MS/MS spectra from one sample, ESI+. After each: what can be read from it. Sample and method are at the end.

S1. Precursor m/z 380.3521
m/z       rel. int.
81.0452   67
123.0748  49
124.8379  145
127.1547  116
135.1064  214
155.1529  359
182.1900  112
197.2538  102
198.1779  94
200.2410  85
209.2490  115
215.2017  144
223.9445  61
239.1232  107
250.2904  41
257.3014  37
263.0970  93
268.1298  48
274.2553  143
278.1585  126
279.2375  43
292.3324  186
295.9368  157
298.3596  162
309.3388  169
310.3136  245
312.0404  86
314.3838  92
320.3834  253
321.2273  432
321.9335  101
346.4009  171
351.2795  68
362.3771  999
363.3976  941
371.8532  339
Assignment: The ion is C22H47NNaO2+. Another ion of the same compound would help confirm this. Much of the strong signal is not assigned to this ion. It comes off at 13.7 min.

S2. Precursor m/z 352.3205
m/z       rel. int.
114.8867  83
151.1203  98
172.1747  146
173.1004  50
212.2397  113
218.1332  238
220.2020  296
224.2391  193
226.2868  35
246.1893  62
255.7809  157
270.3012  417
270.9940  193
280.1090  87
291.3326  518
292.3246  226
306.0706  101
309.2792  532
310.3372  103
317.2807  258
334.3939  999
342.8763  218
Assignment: The ion is C20H43NNaO2+. Another ion of the same compound would help confirm this. Much of the strong signal is not assigned to this ion. It comes off at 13.7 min.

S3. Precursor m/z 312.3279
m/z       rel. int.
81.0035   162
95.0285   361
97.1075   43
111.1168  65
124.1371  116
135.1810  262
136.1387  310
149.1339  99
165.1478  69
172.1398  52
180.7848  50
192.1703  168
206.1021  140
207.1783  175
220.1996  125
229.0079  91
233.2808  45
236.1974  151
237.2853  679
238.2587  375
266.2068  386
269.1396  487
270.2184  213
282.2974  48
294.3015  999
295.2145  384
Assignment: Ion formula probably C20H42NO+. This scan alone may not settle the call. Much of the strong signal is not assigned to this ion. It comes off at 13.7 min.

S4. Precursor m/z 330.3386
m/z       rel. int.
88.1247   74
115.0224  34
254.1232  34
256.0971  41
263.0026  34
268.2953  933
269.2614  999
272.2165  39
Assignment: Ion formula probably C20H44NO2+. Much of the strong signal is not assigned to this ion. It comes off at 13.8 min.

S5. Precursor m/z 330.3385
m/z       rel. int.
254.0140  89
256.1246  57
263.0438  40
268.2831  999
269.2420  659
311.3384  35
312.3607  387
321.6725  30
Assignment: Ion formula probably C20H44NO2+. This scan alone may not settle the call. Much of the strong signal is not assigned to this ion. It comes off at 13.6 min.

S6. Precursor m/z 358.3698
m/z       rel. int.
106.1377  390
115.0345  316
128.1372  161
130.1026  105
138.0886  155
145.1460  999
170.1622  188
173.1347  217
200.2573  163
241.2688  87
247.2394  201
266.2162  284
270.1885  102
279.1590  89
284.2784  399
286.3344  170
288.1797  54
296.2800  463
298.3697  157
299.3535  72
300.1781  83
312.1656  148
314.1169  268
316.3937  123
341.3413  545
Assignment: Ion formula probably C22H48NO2+. It comes off at 13.7 min.

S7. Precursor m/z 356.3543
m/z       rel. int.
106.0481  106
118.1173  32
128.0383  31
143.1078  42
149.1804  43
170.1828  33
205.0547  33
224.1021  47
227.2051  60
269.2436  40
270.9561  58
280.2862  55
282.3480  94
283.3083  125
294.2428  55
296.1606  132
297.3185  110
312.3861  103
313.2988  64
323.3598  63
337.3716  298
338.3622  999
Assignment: Ion formula probably C22H46NO2+. Much of the strong signal is not assigned to this ion. It comes off at 13.8 min.

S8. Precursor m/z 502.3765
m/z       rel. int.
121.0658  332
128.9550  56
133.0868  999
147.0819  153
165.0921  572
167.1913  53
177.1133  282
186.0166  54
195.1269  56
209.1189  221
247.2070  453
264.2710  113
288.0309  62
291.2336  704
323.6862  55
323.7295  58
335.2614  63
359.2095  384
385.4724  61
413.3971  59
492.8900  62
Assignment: [M+NH4]+ of C27H48O7; a weak lead is CCCCCCCCCc1ccc(OCCOCCOCCOCCOCCOCCO)cc1 or something close to it. Class: Benzene and substituted derivatives. It comes off at 13.7 min.
Structure candidates for C27H48O7 [M+NH4]+, most likely first: CCCCCCCCCc1ccc(OCCOCCOCCOCCOCCOCCO)cc1 (0.37); CCCCCCC(C)(C)c1ccc(OCCOCCOCCOCCOCCOCCO)cc1 (0.29); CCC(C)CCC(CC)c1ccc(OCCOCCOCCOCCOCCOCCO)cc1 (0.04); other (0.30)

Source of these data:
Organism: Homo sapiens
Acquired on: LTQ Orbitrap Velos
Treatment: viral protein NSP8 plasmid
Material: cells
Strain: HEK293T
Time: 48 h
Title: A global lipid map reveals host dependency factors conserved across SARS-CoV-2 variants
